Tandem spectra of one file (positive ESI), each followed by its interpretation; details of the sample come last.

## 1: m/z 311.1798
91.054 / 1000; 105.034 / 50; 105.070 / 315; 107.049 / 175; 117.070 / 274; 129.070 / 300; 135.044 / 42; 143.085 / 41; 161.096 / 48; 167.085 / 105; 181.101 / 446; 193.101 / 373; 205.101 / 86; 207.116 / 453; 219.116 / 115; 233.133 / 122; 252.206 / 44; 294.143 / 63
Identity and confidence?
Ion formula probably C24H23+. Retention 873 s.
Annotated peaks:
91.054 C7H7+
105.070 C8H9+
117.070 C9H9+
129.070 C10H9+
143.085 C11H11+
167.085 C13H11+
181.101 C14H13+
193.101 C15H13+
205.101 C16H13+
207.116 C16H15+
219.116 C17H15+
233.133 C18H17+

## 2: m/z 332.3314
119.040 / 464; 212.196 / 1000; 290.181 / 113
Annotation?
Ion formula probably C23H42N+. Retention 877 s.

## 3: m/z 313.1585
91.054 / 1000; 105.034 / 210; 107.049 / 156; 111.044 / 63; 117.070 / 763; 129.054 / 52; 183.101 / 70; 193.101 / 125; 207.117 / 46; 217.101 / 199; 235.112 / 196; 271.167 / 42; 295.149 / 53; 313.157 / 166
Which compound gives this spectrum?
C23H21O+; most likely C23H20O as [M+H]+. No structure assigned. A better scan would help confirm this. Retention 882 s.
Annotated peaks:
91.054 C7H7+
105.034 C7H5O+
107.049 C7H7O+
117.070 C9H9+
193.101 C15H13+
207.117 C16H15+
217.101 C17H13+
235.112 C17H15O+
295.149 C23H19+
313.157 C23H21O+ (precursor)

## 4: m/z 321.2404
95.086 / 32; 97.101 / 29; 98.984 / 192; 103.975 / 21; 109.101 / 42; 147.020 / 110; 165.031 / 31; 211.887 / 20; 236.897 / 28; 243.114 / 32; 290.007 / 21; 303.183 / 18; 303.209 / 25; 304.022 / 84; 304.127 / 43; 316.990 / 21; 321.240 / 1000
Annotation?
Fragments with one fitting formula: 109.101 C8H13+, 97.101 C7H13+, 95.086 C7H11+. Retention 889 s.

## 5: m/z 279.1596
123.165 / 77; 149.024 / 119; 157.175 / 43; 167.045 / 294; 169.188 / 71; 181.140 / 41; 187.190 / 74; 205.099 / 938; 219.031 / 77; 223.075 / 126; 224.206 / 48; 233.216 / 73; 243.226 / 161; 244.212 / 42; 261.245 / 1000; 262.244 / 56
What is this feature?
The ion is C16H23O4+. A better scan would help confirm this. Retention 891 s.

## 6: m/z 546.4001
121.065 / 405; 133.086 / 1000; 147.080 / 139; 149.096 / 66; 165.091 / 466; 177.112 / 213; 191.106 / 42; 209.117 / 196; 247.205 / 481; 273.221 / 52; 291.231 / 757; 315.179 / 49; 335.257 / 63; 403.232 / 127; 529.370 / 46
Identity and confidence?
Tentatively CCCCCCCCCc1ccc(OCCOCCOCCOCCOCCOCCOCCO)cc1 or a related isomer (C29H52O8, [M+NH4]+). Retention 903 s.
Annotated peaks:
121.065 C8H9O+
147.080 C10H11O+
149.096 C10H13O+
165.091 C10H13O2+
191.106 C12H15O2+
209.117 C12H17O3+
247.205 C17H27O+
273.221 C19H29O+
291.231 C19H31O2+
315.179 C16H27O6+
403.232 C20H35O8+
Structure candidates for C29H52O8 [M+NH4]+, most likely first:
0.18 CCCCCCCCCc1ccc(OCCOCCOCCOCCOCCOCCOCCO)cc1
0.17 CCCCCCC(C)(C)c1ccc(OCCOCCOCCOCCOCCOCCOCCO)cc1
0.65 other

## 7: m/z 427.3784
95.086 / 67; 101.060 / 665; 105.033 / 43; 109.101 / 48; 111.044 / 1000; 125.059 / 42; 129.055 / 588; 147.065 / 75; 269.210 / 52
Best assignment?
C26H51O4+; most likely C26H50O4 as [M+H]+. No structure assigned. Class: Fatty Acyls. Retention 920 s.
Annotated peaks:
95.086 C7H11+
101.060 C5H9O2+
105.033 C7H5O+
109.101 C8H13+
111.044 C6H7O2+
125.059 C7H9O2+
129.055 C6H9O3+
147.065 C6H11O4+
Structure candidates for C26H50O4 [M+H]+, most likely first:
0.21 bis(8-methylnonyl) hexanedioate, CC(C)CCCCCCCOC(=O)CCCCC(=O)OCCCCCCCC(C)C
0.08 didecyl hexanedioate, CCCCCCCCCCOC(=O)CCCCC(=O)OCCCCCCCCCC
0.03 bis(5-methyl-2-propan-2-ylhexyl) hexanedioate, CC(C)CCC(COC(=O)CCCCC(=O)OCC(CCC(C)C)C(C)C)C(C)C
0.68 other

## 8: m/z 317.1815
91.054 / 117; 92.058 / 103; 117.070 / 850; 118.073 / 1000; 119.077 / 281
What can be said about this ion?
Fragments with one fitting formula: 117.070 C9H9+, 91.054 C7H7+. Retention 926 s.

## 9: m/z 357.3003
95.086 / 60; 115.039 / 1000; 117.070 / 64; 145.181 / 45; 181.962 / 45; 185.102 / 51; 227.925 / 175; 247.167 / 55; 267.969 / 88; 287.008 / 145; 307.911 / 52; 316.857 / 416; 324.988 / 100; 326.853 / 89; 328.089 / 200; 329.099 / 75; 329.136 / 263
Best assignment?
C21H41O4+; most likely C21H40O4 as [M+H]+. No structure assigned. Retention 927 s.

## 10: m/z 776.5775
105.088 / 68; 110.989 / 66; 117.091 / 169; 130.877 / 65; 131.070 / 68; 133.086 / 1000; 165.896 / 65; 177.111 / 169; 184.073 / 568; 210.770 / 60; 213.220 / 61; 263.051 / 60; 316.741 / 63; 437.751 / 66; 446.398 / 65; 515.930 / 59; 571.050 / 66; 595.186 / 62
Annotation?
Ion formula probably C42H83NO9P+. A better scan would help confirm this. Retention 934 s.
Annotated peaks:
117.091 C6H13O2+
131.070 C6H11O3+
184.073 C5H15NO4P+
446.398 C29H52NO2+

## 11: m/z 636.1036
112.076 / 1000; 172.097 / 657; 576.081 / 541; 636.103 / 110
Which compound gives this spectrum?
Candidate ion formulas, none certain: C16H31NO23P+ (score 0.10, explains 100%). Neutral losses: C2H4O2 to 576.081. Fragments with one fitting formula: 172.097 C8H14NO3+, 112.076 C6H10NO+. Retention 939 s.

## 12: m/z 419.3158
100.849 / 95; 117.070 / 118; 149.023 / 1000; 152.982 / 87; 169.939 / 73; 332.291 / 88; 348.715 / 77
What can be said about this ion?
C26H43O4+; most likely C26H42O4 as [M+H]+. No structure assigned. Retention 941 s.
Annotated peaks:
117.070 C9H9+
149.023 C8H5O3+
Structure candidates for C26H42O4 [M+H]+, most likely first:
0.20 Diisononyl phthalate, CC(C)CCCCCCOC(=O)c1ccccc1C(=O)OCCCCCCC(C)C
0.06 Octyl decyl phthalate, CCCCCCCCCCOC(=O)c1ccccc1C(=O)OCCCCCCCC
0.03 Dinonyl phthalate, CCCCCCCCCOC(=O)c1ccccc1C(=O)OCCCCCCCCC
0.03 Di(2-nonyl) phthalate, CCCCCCCC(C)OC(=O)c1ccccc1C(=O)OC(C)CCCCCCC
0.68 other

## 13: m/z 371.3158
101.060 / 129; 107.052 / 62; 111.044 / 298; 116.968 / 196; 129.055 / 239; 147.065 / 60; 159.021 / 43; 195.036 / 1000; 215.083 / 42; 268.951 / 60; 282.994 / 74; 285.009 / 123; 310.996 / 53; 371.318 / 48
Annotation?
The ion is C22H43O4+. Retention 942 s.

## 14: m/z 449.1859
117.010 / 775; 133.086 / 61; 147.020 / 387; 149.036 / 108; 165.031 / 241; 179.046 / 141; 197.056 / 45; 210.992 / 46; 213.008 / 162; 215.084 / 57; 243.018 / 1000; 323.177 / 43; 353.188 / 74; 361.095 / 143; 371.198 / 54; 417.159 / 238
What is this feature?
Ion formula probably C20H35O7P2+. Retention 943 s.
Annotated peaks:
133.086 C6H13O3+
147.020 C5H8O3P+
149.036 C5H10O3P+
165.031 C5H10O4P+
179.046 C6H12O4P+
210.992 C5H9O5P2+
213.008 C5H11O5P2+
215.084 C10H16O3P+
243.018 C6H13O6P2+
323.177 C18H28O3P+
353.188 C19H30O4P+
361.095 C15H23O6P2+
417.159 C19H31O6P2+

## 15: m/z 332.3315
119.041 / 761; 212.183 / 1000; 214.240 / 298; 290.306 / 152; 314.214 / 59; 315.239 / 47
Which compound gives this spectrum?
Ion formula probably C23H42N+. Retention 949 s.

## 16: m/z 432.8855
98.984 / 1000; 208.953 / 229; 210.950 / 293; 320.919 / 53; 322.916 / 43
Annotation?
Likely inorganic or metal-containing ion. Retention 950 s.

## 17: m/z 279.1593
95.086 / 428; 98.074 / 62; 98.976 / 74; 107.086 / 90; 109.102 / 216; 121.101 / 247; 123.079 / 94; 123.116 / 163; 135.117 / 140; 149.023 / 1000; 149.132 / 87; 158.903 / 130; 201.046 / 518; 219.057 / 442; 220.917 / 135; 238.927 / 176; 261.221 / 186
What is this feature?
C16H23O4+; most likely C16H22O4 as [M+H]+. No structure assigned. Class: Benzene and substituted derivatives. Retention 953 s.
Annotated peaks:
95.086 C7H11+
107.086 C8H11+
109.102 C8H13+
121.101 C9H13+
123.079 C8H11O+
123.116 C9H15+
135.117 C10H15+
149.023 C8H5O3+
149.132 C11H17+
Structure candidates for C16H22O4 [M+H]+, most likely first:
0.30 Dibutyl phthalate, CCCCOC(=O)c1ccccc1C(=O)OCCCC
0.07 Diisobutyl phthalate, CC(C)COC(=O)c1ccccc1C(=O)OCC(C)C
0.63 other

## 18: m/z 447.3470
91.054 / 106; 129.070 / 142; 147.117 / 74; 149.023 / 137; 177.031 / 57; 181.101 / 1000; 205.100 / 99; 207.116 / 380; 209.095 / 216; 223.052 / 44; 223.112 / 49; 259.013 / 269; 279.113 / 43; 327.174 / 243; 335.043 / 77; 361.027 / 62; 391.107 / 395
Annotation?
Ion formula probably C28H47O4+. Retention 959 s.
Annotated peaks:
91.054 C7H7+
129.070 C10H9+
147.117 C11H15+
149.023 C8H5O3+
181.101 C14H13+
207.116 C16H15+
209.095 C15H13O+
223.112 C16H15O+

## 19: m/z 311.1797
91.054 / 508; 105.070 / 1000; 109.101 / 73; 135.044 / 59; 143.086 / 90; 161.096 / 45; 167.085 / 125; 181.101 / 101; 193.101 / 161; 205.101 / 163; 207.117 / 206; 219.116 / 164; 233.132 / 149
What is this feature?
Candidate ion formulas, none certain: C24H23+ (score 0.77, explains 88%); C16H27N2O2S+ (score 0.15, explains 97%). If C24H23+: fragments: 233.132 C18H17+, 219.116 C17H15+, 207.117 C16H15+, 205.101 C16H13+, 193.101 C15H13+, 181.101 C14H13+, 167.085 C13H11+, 143.086 C11H11+, 109.101 C8H13+, 105.070 C8H9+, 91.054 C7H7+. Neutral losses: C6H6 to 233.132. Retention 960 s.

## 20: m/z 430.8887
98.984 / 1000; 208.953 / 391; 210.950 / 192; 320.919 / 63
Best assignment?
Likely inorganic or metal-containing ion. Retention 968 s.

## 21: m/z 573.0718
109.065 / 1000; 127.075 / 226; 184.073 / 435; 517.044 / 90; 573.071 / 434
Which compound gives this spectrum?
Fragments with one fitting formula: 127.075 C7H11O2+, 109.065 C7H9O+. Retention 974 s.

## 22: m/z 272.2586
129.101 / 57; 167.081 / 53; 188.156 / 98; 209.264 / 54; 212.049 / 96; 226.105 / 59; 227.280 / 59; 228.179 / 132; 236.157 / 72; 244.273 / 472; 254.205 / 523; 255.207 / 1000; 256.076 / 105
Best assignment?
The ion is C16H34NO2+. Much of the strong signal is not assigned to this ion. Retention 982 s.

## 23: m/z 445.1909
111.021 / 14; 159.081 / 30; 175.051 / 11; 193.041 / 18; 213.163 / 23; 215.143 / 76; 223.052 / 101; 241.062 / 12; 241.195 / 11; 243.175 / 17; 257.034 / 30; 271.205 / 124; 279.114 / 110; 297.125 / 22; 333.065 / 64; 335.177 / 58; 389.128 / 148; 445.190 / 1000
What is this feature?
Candidate ion formulas, none certain: C21H35O6P2+ (score 0.18, explains 100%). Neutral losses: C4H8 to 389.128. Retention 983 s.

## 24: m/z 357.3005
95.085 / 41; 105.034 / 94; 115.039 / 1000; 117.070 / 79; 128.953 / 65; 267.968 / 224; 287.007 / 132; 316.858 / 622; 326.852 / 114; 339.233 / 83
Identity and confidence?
Ion formula probably C21H41O4+. Retention 985 s.

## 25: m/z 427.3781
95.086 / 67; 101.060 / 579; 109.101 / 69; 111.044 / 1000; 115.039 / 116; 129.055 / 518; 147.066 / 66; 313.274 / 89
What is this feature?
C26H51O4+; most likely C26H50O4 as [M+H]+. No structure assigned. Retention 998 s.
Annotated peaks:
95.086 C7H11+
101.060 C5H9O2+
109.101 C8H13+
111.044 C6H7O2+
115.039 C5H7O3+
129.055 C6H9O3+
147.066 C6H11O4+
313.274 C19H37O3+
Structure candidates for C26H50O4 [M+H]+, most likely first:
0.21 bis(8-methylnonyl) hexanedioate, CC(C)CCCCCCCOC(=O)CCCCC(=O)OCCCCCCCC(C)C
0.08 didecyl hexanedioate, CCCCCCCCCCOC(=O)CCCCC(=O)OCCCCCCCCCC
0.03 bis(5-methyl-2-propan-2-ylhexyl) hexanedioate, CC(C)CCC(COC(=O)CCCCC(=O)OCC(CCC(C)C)C(C)C)C(C)C
0.68 other

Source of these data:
Sample origin: Homo sapiens
Instrument: LTQ Orbitrap Velos
Preparation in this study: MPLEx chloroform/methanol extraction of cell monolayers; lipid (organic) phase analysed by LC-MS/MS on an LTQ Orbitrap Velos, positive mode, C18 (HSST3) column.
Run details: time: 0 h; extract: MPLEx chloroform/methanol, organic phase (lipids); treatment: pandemic H1N1 influenza virus (Cal04); strain: Calu-3; material: cultured lung cells, lipid extract; method: lipidomics LC-MS/MS, positive mode, C18 column, LTQ Orbitrap Velos
Study: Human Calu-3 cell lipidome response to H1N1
